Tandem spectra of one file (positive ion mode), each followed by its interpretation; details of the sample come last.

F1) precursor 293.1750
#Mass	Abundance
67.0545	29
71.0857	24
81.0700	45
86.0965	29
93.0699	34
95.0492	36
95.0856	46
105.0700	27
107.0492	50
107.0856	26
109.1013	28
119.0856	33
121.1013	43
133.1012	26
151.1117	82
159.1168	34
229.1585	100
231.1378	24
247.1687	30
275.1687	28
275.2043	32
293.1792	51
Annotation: Neutral losses: CH2O2 to 247.1687, CH2O2 + H2O to 229.1585. Low-mass fragments fit 159.1168 C12H15+, 133.1012 C10H13+, 121.1013 C9H13+, 119.0856 C9H11+, 109.1013 C8H13+, 107.0856 C8H11+, 105.0700 C8H9+, 95.0856 C7H11+, 93.0699 C7H9+, 86.0965 C5H12N+, 81.0700 C6H9+, 71.0857 C5H11+, 67.0545 C5H7+. Often a marker: 86.0965 (leucine or isoleucine immonium); isomers are possible. Retention time: 3.3 min.

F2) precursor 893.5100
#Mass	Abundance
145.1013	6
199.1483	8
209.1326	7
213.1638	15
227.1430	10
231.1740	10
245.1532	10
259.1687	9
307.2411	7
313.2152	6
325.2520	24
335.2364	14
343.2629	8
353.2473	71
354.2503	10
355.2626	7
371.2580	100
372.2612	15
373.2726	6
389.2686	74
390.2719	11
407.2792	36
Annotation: Low-mass fragments fit 145.1013 C11H13+. Retention time: 3.7 min.

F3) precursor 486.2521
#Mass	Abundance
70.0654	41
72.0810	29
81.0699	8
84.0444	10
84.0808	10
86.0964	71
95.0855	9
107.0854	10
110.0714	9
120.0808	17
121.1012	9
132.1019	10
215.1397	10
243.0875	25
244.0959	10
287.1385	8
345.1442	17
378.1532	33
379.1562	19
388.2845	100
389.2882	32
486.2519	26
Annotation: Low-mass fragments fit 121.1012 C9H13+, 120.0808 C8H10N+, 107.0854 C8H11+, 95.0855 C7H11+, 86.0964 C5H12N+, 84.0808 C5H10N+, 84.0444 C4H6NO+, 81.0699 C6H9+, 72.0810 C4H10N+, 70.0654 C4H8N+. Often a marker: 120.0808 (phenylalanine immonium), 86.0964 (leucine or isoleucine immonium), 70.0654 (proline immonium); isomers are possible. Retention time: 3.2 min.

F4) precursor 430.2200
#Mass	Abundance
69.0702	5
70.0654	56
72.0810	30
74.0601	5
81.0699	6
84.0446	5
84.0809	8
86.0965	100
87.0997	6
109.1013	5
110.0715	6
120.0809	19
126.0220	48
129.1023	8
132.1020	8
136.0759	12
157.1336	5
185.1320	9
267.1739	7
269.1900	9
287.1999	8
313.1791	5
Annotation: Low-mass fragments fit 120.0809 C8H10N+, 109.1013 C8H13+, 86.0965 C5H12N+, 84.0809 C5H10N+, 84.0446 C4H6NO+, 81.0699 C6H9+, 74.0601 C3H8NO+, 72.0810 C4H10N+, 70.0654 C4H8N+, 69.0702 C5H9+. Often a marker: 120.0809 (phenylalanine immonium), 86.0965 (leucine or isoleucine immonium), 70.0654 (proline immonium); isomers are possible. Retention time: 3.0 min.

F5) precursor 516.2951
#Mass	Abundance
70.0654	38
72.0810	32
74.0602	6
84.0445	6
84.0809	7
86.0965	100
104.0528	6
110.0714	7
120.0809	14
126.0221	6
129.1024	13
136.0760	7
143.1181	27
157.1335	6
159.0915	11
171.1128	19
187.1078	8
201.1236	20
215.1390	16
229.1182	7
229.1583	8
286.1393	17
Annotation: Low-mass fragments fit 159.0915 C10H11N2+, 120.0809 C8H10N+, 86.0965 C5H12N+, 84.0809 C5H10N+, 84.0445 C4H6NO+, 74.0602 C3H8NO+, 72.0810 C4H10N+, 70.0654 C4H8N+. Often a marker: 86.0965 (leucine or isoleucine immonium), 70.0654 (proline immonium); isomers are possible. Retention time: 2.7 min.

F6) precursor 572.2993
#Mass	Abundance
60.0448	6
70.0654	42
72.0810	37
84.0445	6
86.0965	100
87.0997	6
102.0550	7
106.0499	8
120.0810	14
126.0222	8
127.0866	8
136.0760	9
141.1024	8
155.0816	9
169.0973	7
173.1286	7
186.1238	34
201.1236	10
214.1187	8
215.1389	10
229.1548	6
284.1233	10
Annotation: Low-mass fragments fit 120.0810 C8H10N+, 106.0499 C3H8NO3+, 102.0550 C4H8NO2+, 86.0965 C5H12N+, 84.0445 C4H6NO+, 72.0810 C4H10N+, 70.0654 C4H8N+, 60.0448 C2H6NO+. Often a marker: 86.0965 (leucine or isoleucine immonium), 70.0654 (proline immonium); isomers are possible. Retention time: 3.0 min.

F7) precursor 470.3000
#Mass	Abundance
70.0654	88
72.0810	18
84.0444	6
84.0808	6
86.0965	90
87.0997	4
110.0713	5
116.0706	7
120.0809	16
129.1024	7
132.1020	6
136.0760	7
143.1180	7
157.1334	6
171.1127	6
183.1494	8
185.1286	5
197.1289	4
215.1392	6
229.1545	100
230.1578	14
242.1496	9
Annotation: Low-mass fragments fit 120.0809 C8H10N+, 116.0706 C5H10NO2+, 86.0965 C5H12N+, 84.0808 C5H10N+, 84.0444 C4H6NO+, 72.0810 C4H10N+, 70.0654 C4H8N+. Often a marker: 120.0809 (phenylalanine immonium), 86.0965 (leucine or isoleucine immonium), 70.0654 (proline immonium); isomers are possible. Candidate ion formulas, none certain: C27H40N3O4+ (score 0.09, explains 95%). Retention time: 2.7 min.

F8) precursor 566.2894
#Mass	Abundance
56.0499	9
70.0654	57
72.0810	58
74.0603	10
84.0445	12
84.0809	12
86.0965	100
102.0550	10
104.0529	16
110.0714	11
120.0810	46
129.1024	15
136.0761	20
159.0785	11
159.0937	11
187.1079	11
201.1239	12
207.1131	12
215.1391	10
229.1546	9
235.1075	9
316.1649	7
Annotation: Low-mass fragments fit 120.0810 C8H10N+, 102.0550 C4H8NO2+, 86.0965 C5H12N+, 84.0809 C5H10N+, 84.0445 C4H6NO+, 74.0603 C3H8NO+, 72.0810 C4H10N+, 70.0654 C4H8N+, 56.0499 C3H6N+. Often a marker: 120.0810 (phenylalanine immonium), 86.0965 (leucine or isoleucine immonium), 70.0654 (proline immonium); isomers are possible. Retention time: 2.6 min.

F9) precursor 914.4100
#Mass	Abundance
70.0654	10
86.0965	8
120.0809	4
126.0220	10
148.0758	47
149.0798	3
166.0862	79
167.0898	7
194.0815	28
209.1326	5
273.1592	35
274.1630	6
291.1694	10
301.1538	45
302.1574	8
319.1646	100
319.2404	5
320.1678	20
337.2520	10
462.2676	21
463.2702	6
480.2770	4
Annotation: Low-mass fragments fit 86.0965 C5H12N+, 70.0654 C4H8N+. Retention time: 3.1 min.

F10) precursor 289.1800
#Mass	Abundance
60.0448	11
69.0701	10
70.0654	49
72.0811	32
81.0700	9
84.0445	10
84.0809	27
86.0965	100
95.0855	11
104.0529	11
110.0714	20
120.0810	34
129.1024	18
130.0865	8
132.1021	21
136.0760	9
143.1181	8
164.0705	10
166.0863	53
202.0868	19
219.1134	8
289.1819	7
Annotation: Low-mass fragments fit 95.0855 C7H11+, 86.0965 C5H12N+, 84.0809 C5H10N+, 84.0445 C4H6NO+, 81.0700 C6H9+, 72.0811 C4H10N+, 70.0654 C4H8N+, 69.0701 C5H9+, 60.0448 C2H6NO+. Often a marker: 86.0965 (leucine or isoleucine immonium), 84.0809 (lysine or pipecolate immonium), 70.0654 (proline immonium); isomers are possible. Retention time: 2.6 min.

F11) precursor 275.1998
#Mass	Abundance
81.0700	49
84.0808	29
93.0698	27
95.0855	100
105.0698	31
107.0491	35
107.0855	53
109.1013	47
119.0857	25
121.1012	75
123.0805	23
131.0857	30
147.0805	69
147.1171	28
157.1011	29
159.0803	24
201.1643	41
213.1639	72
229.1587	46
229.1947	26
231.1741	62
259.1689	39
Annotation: Neutral losses: CH2O2 to 229.1947, C2H6O to 229.1587. Low-mass fragments fit 157.1011 C12H13+, 147.1171 C11H15+, 131.0857 C10H11+, 121.1012 C9H13+, 119.0857 C9H11+, 109.1013 C8H13+, 107.0855 C8H11+, 105.0698 C8H9+, 95.0855 C7H11+, 93.0698 C7H9+, 84.0808 C5H10N+, 81.0700 C6H9+. Often a marker: 84.0808 (lysine or pipecolate immonium); isomers are possible. Retention time: 3.1 min.

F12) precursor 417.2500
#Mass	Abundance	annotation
70.0654	22	C4H8N+
72.0810	70	C4H10N+
86.0965	100	C5H12N+
87.0997	6
120.0809	10	C8H10N+
126.0221	7
127.0867	24	C6H11N2O+
159.0916	18	C10H11N2+
166.0862	8	C9H12NO2+
185.1650	44	C10H21N2O+
187.0870	12	C11H11N2O+
188.0708	45	C11H10NO2+
193.0976	15	C10H13N2O2+
205.0973	31	C11H13N2O2+
213.1598	19	C11H21N2O2+
249.1596	10	C14H21N2O2+
258.1599	7	C15H20N3O+
286.1542	8	C16H20N3O2+
293.1485	7	C15H21N2O4+
294.1565	33	C15H22N2O4+•
301.1536	7	C17H21N2O3+
318.1804	7	C17H24N3O3+ (loss of C5H9NO)
Annotation: Tentatively CCC(C)C(N)C(=O)NC(C(=O)NC(Cc1c[nH]c2ccccc12)C(=O)O)C(C)C or a related isomer (C22H32N4O4, [M+H]+). Class: Polypeptides. Confidence 0.52. Retention time: 3.0 min.
Candidates for C22H32N4O4 [M+H]+, with the chance of each: CCC(C)C(N)C(=O)NC(C(=O)NC(Cc1c[nH]c2ccccc12)C(=O)O)C(C)C: 14%; CCC(C)C(NC(=O)C(N)C(C)C)C(=O)NC(Cc1c[nH]c2ccccc12)C(=O)O: 8%; CC(C)CC(N)C(=O)NC(C(=O)NC(Cc1c[nH]c2ccccc12)C(=O)O)C(C)C: 8%; something else: 70%

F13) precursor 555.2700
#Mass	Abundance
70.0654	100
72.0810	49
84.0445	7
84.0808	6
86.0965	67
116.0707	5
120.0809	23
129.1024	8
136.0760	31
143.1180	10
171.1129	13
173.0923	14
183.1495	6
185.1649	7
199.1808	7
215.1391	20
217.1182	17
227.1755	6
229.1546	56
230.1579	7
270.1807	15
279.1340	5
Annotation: Low-mass fragments fit 120.0809 C8H10N+, 116.0707 C5H10NO2+, 86.0965 C5H12N+, 84.0808 C5H10N+, 84.0445 C4H6NO+, 72.0810 C4H10N+, 70.0654 C4H8N+. Often a marker: 120.0809 (phenylalanine immonium), 86.0965 (leucine or isoleucine immonium), 70.0654 (proline immonium); isomers are possible. Retention time: 2.6 min.

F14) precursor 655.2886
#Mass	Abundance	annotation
70.0654	35	C4H8N+
72.0811	14	C4H10N+
86.0965	33	C5H12N+
120.0809	12	C8H10N+
126.0220	45	C2H8NO3S+
136.0759	7	C8H10NO+
199.1480	9	C15H19+
208.0640	14	C7H14NO4S+
209.1326	19
213.1630	10	C16H21+
215.1391	7	C10H19N2O3+
227.1432	16	C16H19O+
227.1782	8	C17H23+
319.2415	24
337.2519	53
338.2554	13
462.2674	100
463.2707	32
464.2679	7
480.2780	24
481.2823	7
498.2881	7
Annotation: Likely formula C28H47NO11S2 ([M+NH4]+, ion C28H51N2O11S2+). Confidence 0.74. Retention time: 3.0 min.

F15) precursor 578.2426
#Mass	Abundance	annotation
70.0654	35	C4H8N+
72.0810	23	C4H10N+
86.0964	64	C5H12N+
107.0855	11	C8H11+
120.0808	26	C8H10N+
126.0220	95	C2H8NO3S+
136.0758	15	C8H10NO+
159.1167	22	C12H15+
185.1320	12	C14H17+
199.1482	20	C15H19+
208.0638	20	C7H14NO4S+
209.1326	30	C16H17+
211.1482	13	C16H19+
213.1638	24	C16H21+
225.1636	11	C17H21+
227.1429	30	C16H19O+
227.1824	15	C14H27S+
319.2413	41	C24H31+
337.2520	76	C24H33O+
338.2556	21
462.2672	100
463.2705	35
Annotation: Tentatively 3-Sulfocholyltaurine, CC(CCC(=O)NCCS(=O)(=O)O)C1CCC2C3C(O)CC4CC(OS(=O)(=O)O)CCC4(C)C3CC(O)C12C or a related isomer (C26H45NO10S2, [M+H-H2O]+). Class: Steroids and steroid derivatives. Confidence 0.52. Retention time: 3.0 min.
Candidates, with the chance of each: 3-Sulfocholyltaurine, CC(CCC(=O)NCCS(=O)(=O)O)C1CCC2C3C(O)CC4CC(OS(=O)(=O)O)CCC4(C)C3CC(O)C12C as [M+H-H2O]+: 20%; CC(CCC(=O)NCCS(=O)(=O)O)C1CCC2C3C(OS(=O)(=O)O)CC4CC(O)CCC4(C)C3CC(O)C12C as [M+H-H2O]+: 7%; CC(CCC(=O)NCCS(=O)(=O)O)C1CCC2C3C(O)C=C4CC(OS(=O)(=O)O)CCC4(C)C3CCC12C as [M+H]+: 6%; something else: 67%

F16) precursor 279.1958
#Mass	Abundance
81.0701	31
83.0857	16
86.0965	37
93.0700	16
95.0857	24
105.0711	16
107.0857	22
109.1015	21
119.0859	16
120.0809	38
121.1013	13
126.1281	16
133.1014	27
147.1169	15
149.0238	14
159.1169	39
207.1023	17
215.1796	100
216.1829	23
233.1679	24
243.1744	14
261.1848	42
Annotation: Neutral losses: H2O to 261.1848, 2 H2O to 243.1744, CH2O2 + H2O to 215.1796. Low-mass fragments fit 159.1169 C12H15+, 147.1169 C11H15+, 133.1014 C10H13+, 126.1281 C8H16N+, 121.1013 C9H13+, 119.0859 C9H11+, 109.1015 C8H13+, 107.0857 C8H11+, 105.0711 C8H9+, 95.0857 C7H11+, 93.0700 C7H9+, 86.0965 C5H12N+, 83.0857 C6H11+, 81.0701 C6H9+. Often a marker: 86.0965 (leucine or isoleucine immonium); isomers are possible. Retention time: 3.4 min.

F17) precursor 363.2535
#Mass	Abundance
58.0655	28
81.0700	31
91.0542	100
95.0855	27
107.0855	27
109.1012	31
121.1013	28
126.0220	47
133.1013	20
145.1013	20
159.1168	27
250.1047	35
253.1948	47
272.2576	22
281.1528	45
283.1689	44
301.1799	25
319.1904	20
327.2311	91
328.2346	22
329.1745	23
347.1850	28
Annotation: Neutral losses: 2 H2O to 327.2311. Low-mass fragments fit 159.1168 C12H15+, 145.1013 C11H13+, 133.1013 C10H13+, 121.1013 C9H13+, 109.1012 C8H13+, 107.0855 C8H11+, 95.0855 C7H11+, 91.0542 C7H7+, 81.0700 C6H9+, 58.0655 C3H8N+. Often a marker: 91.0542 (benzyl or tropylium); isomers are possible. Retention time: 3.5 min.

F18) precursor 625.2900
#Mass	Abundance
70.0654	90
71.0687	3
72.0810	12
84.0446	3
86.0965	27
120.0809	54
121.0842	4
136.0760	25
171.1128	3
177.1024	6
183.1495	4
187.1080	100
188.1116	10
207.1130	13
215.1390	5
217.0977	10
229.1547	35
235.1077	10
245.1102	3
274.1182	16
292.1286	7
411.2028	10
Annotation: Low-mass fragments fit 120.0809 C8H10N+, 86.0965 C5H12N+, 72.0810 C4H10N+, 70.0654 C4H8N+. Often a marker: 120.0809 (phenylalanine immonium), 86.0965 (leucine or isoleucine immonium), 70.0654 (proline immonium); isomers are possible. Retention time: 2.7 min.

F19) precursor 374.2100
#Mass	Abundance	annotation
70.0654	100	C4H8N+
81.0700	16	C6H9+
86.0965	25	C5H12N+
93.0699	11	C7H9+
95.0855	16	C7H11+
105.0700	14	C8H9+
107.0855	20	C8H11+
109.1012	11	C8H13+
119.0857	11	C9H11+
121.1013	11	C9H13+
133.1014	12	C10H13+
145.1013	15	C11H13+
147.1170	13	C11H15+
159.1168	17	C12H15+
161.1324	11	C12H17+
199.1484	19	C15H19+
213.1639	12	C16H21+
249.1476	19	C15H21O3+
277.1539	10	C15H21N2O3+ (loss of C5H7NO)
329.1855	16	C19H25N2O3+ (loss of CH3NO)
355.2630	80
356.2664	38
Annotation: Best ion formula, uncertain: C20H28N3O4+. This scan alone may not settle the call. Confidence 0.62. Retention time: 3.3 min.

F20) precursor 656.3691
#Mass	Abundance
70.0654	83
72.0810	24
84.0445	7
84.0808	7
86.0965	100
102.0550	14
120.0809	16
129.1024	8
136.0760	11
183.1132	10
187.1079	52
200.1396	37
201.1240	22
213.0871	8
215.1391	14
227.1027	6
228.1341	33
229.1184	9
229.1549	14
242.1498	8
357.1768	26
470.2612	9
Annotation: Low-mass fragments fit 120.0809 C8H10N+, 102.0550 C4H8NO2+, 86.0965 C5H12N+, 84.0808 C5H10N+, 84.0445 C4H6NO+, 72.0810 C4H10N+, 70.0654 C4H8N+. Often a marker: 120.0809 (phenylalanine immonium), 86.0965 (leucine or isoleucine immonium), 70.0654 (proline immonium); isomers are possible. Retention time: 2.5 min.

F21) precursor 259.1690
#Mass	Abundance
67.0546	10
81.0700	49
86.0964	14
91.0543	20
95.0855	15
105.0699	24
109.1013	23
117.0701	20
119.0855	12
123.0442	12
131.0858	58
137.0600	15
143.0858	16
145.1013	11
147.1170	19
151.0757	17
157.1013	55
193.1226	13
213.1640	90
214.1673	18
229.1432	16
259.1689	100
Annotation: Neutral losses: CH2O2 to 213.1640. Low-mass fragments fit 157.1013 C12H13+, 147.1170 C11H15+, 145.1013 C11H13+, 143.0858 C11H11+, 131.0858 C10H11+, 119.0855 C9H11+, 117.0701 C9H9+, 109.1013 C8H13+, 105.0699 C8H9+, 95.0855 C7H11+, 91.0543 C7H7+, 86.0964 C5H12N+, 81.0700 C6H9+, 67.0546 C5H7+. Often a marker: 91.0543 (benzyl or tropylium), 86.0964 (leucine or isoleucine immonium); isomers are possible. Retention time: 3.6 min.

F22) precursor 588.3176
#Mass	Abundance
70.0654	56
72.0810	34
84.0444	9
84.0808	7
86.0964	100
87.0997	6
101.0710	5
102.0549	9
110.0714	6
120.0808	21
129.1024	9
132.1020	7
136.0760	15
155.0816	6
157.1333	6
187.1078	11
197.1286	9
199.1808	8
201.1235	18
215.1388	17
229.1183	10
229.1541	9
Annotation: Low-mass fragments fit 120.0808 C8H10N+, 102.0549 C4H8NO2+, 101.0710 C4H9N2O+, 86.0964 C5H12N+, 84.0808 C5H10N+, 84.0444 C4H6NO+, 72.0810 C4H10N+, 70.0654 C4H8N+. Often a marker: 120.0808 (phenylalanine immonium), 86.0964 (leucine or isoleucine immonium), 70.0654 (proline immonium); isomers are possible. Retention time: 2.7 min.

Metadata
Species: Mus musculus
Mass spectrometer: Q Exactive
Study design: Atherosclerosis-prone Ldlr knockout mice on a high-fat diet were exposed to intermittent hypoxia and hypercapnia (modelling obstructive sleep apnea) or air. Feces were collected longitudinally over 6 weeks to compare gut metabolome changes between exposed and control mice.
This injection: time: age 14 weeks; medium: high-fat diet; treatment: air (control); material: feces; method: RPLC positive mode Q Exactive; genotype: Ldlr knockout; health: healthy
Dataset: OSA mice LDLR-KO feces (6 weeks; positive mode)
